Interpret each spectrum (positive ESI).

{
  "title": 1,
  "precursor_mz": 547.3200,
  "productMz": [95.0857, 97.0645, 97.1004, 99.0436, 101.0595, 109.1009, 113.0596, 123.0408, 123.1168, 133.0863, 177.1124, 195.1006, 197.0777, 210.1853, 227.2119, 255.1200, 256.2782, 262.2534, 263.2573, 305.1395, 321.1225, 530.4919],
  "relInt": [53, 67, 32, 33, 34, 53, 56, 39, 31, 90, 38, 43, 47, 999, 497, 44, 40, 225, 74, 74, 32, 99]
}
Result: Small ions: 133.0863 C6H13O3+, 113.0596 C6H9O2+, 109.1009 C8H13+, 97.0645 C6H9O+, 95.0857 C7H11+. Retention 14.5 min.

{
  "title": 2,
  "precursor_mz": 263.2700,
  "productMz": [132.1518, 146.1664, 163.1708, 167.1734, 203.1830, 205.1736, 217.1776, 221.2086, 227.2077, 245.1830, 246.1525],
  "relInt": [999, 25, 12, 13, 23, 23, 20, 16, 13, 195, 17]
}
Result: Ion formula probably C14H35N2O2+. A better scan would help confirm this. Some main peaks are unassigned, so the spectrum may be mixed. Retention 14.4 min.

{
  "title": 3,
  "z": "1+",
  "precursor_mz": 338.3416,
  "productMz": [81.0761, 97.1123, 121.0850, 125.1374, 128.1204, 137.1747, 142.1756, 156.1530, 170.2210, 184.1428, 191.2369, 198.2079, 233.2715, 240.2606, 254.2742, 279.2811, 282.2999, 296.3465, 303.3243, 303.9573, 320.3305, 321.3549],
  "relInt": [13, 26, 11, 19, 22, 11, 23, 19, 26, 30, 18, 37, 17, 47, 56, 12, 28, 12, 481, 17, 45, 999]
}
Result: Ion formula C22H44NO+; adduct and structure open. A better scan would help confirm this. Some main peaks are unassigned, so the spectrum may be mixed. Retention 14.6 min.

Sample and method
Source: Homo sapiens
Mass spectrometer: LTQ Velos ETD
Preparation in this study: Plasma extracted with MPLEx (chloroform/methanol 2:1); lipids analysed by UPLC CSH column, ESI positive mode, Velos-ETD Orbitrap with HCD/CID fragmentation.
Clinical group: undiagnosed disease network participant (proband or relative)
Method: LC-MS/MS lipidomics, positive mode
Material: blood plasma
Study: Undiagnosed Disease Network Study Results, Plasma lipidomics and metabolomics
